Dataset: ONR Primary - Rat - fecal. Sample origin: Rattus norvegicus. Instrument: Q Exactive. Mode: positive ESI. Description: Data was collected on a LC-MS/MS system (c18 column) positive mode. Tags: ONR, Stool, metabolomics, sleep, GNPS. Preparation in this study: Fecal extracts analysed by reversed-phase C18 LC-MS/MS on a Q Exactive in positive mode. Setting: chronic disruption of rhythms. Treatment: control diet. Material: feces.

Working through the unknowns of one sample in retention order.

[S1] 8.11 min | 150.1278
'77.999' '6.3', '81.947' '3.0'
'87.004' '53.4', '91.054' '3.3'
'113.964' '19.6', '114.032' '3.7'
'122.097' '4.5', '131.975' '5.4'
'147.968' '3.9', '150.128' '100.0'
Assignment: Ion formula probably C10H16N+.

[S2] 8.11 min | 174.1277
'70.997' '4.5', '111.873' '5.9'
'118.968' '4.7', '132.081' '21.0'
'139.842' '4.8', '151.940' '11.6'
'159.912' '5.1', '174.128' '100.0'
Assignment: Ion formula C12H16N+; adduct and structure open.

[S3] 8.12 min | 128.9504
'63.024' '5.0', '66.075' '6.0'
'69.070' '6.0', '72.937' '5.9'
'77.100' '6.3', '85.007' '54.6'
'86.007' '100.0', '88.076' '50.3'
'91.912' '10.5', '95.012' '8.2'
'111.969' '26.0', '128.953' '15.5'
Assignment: Unknown.

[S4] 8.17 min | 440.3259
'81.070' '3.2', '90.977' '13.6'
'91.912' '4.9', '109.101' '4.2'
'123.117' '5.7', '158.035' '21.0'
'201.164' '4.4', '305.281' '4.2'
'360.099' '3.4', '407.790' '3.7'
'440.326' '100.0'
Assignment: Low-mass fragments fit 123.117 C9H15+, 109.101 C8H13+, 81.070 C6H9+.

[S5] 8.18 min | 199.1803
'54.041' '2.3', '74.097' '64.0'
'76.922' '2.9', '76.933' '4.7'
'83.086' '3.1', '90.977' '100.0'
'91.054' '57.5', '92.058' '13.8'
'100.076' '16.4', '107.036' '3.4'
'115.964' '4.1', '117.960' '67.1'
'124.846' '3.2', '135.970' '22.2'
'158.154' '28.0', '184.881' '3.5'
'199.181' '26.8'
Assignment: Ion formula probably C11H23N2O+. Some main peaks are unassigned, so the spectrum may be mixed.

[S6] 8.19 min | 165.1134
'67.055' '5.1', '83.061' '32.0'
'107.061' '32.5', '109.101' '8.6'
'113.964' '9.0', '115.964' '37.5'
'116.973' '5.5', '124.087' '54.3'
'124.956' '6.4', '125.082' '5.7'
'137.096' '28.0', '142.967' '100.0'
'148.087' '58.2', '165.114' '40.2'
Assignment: Ion formula probably C8H13N4+. Confidence 0.80.
Peak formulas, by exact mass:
  165.114 C8H13N4+ precursor
  148.087 C8H10N3+ (NH3 lost)
  125.082 C5H9N4+ (C3H4 lost)
  124.087 C6H10N3+ (C2H3N lost)
  107.061 C6H7N2+ (C2H6N2 lost)
  83.061 C4H7N2+ (C4H6N2 lost)
  67.055 C5H7+ (C3H6N4 lost)

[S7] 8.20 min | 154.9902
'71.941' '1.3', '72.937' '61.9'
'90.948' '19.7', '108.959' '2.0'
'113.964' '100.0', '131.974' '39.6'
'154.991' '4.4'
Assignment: Likely inorganic or metal-containing ion. Confidence 0.80.

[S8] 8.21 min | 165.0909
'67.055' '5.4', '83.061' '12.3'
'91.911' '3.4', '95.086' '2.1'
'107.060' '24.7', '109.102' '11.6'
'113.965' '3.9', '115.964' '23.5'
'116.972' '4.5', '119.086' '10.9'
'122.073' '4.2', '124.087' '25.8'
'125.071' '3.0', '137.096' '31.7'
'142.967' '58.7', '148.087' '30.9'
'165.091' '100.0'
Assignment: Ion formula C10H13O2+; adduct and structure open.

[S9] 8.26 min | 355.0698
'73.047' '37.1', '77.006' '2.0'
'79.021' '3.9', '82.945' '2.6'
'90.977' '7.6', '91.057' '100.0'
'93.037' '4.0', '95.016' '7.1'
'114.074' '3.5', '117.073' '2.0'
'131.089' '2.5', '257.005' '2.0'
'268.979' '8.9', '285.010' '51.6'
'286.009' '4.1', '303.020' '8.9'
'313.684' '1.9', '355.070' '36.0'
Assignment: Likely siloxane background ion. Confidence 0.95.

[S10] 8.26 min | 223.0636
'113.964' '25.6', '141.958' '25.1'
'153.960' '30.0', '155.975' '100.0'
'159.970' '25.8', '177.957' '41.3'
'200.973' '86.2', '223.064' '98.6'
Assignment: Likely inorganic or metal-containing ion. Confidence 0.80.

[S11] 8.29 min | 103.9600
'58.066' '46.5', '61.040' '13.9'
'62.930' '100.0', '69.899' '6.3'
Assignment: Likely inorganic or metal-containing ion. This scan alone may not settle the call. Confidence 0.78.

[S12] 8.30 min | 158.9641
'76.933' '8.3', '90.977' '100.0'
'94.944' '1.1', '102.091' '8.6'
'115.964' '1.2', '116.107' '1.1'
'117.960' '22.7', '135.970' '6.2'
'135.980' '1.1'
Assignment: Likely inorganic or metal-containing ion. Confidence 0.80.

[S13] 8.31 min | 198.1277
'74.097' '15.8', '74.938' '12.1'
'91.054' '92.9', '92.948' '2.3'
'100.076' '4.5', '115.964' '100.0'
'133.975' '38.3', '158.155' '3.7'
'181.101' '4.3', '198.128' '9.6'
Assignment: Ion formula C14H16N+; adduct and structure open. Some main peaks are unassigned, so the spectrum may be mixed.

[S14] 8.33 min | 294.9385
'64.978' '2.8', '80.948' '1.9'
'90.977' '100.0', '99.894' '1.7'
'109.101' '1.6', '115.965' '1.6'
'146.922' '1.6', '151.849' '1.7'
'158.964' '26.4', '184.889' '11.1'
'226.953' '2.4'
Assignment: Likely inorganic or metal-containing ion. Confidence 0.80.

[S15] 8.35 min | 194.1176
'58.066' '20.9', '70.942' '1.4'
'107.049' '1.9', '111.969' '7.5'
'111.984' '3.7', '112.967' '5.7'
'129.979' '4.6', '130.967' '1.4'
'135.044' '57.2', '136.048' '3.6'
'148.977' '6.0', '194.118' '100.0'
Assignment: Ion formula C11H16NO2+; adduct and structure open. This scan alone may not settle the call. Confidence 0.97.
Structure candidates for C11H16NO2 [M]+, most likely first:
  (4-carboxyphenyl)methyl-trimethylazanium, C[N+](C)(C)Cc1ccc(C(=O)O)cc1, p=47%
  other, p=53%
Peak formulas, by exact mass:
  194.118 C11H16NO2+ precursor
  135.044 C8H7O2+ (C3H9N lost)
  58.066 C3H8N+

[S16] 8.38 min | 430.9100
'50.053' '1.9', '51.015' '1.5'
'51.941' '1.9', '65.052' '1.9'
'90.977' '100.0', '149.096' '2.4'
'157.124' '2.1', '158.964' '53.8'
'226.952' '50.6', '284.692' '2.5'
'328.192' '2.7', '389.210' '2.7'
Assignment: Likely inorganic or metal-containing ion. Confidence 0.80.

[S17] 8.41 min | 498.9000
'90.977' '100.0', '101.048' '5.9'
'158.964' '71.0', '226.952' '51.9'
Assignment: Probably not a sample metabolite as such: salt cluster ion, C7H3O10F6Na6+. Confidence 0.96.

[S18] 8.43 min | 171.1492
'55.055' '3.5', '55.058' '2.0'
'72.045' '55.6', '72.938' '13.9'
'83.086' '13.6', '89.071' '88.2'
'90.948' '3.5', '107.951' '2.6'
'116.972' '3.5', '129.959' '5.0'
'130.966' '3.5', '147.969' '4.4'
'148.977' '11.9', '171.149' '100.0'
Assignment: [M+H]+ of C9H18N2O; best candidate, uncertain: 3-Cyclohexyl-1,1-dimethylurea, CN(C)C(=O)NC1CCCCC1. Confidence 0.59.
Structure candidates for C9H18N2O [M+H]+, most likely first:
  3-Cyclohexyl-1,1-dimethylurea, CN(C)C(=O)NC1CCCCC1, p=59%
  other, p=41%
Peak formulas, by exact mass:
  171.149 C9H19N2O+ precursor
  89.071 C3H9N2O+ (C6H10 lost)
  83.086 C6H11+ (C3H8N2O lost)
  72.045 C3H6NO+ (C6H13N lost)

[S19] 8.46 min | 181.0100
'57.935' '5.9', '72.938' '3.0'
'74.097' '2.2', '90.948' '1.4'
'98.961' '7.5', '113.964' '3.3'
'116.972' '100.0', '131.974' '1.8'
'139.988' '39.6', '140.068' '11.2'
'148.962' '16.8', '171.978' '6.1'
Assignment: Likely inorganic or metal-containing ion. Confidence 0.80.

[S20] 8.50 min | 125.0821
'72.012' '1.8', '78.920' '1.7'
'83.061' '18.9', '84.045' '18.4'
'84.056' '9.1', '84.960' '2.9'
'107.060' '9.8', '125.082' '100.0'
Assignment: Ion formula C5H9N4+; adduct and structure open.

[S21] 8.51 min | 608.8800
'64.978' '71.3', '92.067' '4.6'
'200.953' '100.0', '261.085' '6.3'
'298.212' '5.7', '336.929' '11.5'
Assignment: Likely inorganic or metal-containing ion. Confidence 0.80.

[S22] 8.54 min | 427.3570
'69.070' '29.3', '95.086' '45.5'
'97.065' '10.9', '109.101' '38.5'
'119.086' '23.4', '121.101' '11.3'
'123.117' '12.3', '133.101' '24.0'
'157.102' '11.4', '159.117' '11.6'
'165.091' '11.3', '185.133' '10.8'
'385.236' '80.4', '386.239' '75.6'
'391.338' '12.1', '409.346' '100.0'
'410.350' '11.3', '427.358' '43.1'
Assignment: C29H47O2+; most likely C29H46O2 as [M+H]+. No structure assigned. Confidence 0.79.
Structure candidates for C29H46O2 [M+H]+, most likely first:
  CC(C)=CCCC(C)C1CCC2C3CC=C4C(C)(CCC(O)C45CC5)C3CC(O)C12C, p=7%
  zymosterol intermediate 1c, CC(=O)C1C(O)CCC2(C)C3=C(CCC12)C1CCC(C(C)CCC=C(C)C)C1(C)CC3, p=4%
  CC(C)=CCCC(C)C1C(O)CC2C3CC=C4C(C)(CCC(O)C45CC5)C3CCC21C, p=4%
  other, p=85%
Peak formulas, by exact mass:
  427.358 C29H47O2+ precursor
  409.346 C29H45O+ (H2O lost)
  391.338 C29H43+ (2 H2O lost)
  185.133 C14H17+
  165.091 C10H13O2+
  159.117 C12H15+
  157.102 C12H13+
  133.101 C10H13+
  123.117 C9H15+
  121.101 C9H13+
  119.086 C9H11+
  109.101 C8H13+
  97.065 C6H9O+
  95.086 C7H11+
  69.070 C5H9+

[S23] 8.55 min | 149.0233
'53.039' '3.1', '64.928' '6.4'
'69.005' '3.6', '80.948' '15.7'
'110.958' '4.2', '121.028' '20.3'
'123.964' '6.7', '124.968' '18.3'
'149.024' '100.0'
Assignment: Ion formula C8H5O3+; adduct and structure open.

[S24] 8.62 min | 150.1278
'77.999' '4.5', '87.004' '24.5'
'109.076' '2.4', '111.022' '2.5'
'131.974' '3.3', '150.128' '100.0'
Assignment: Ion formula C10H16N+; adduct and structure open. This scan alone may not settle the call.

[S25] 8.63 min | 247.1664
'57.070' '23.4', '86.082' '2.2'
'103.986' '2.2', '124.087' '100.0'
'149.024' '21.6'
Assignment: Ion formula probably C12H19N6+. Confidence 0.87.
Peak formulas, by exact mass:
  124.087 C6H10N3+
  57.070 C4H9+
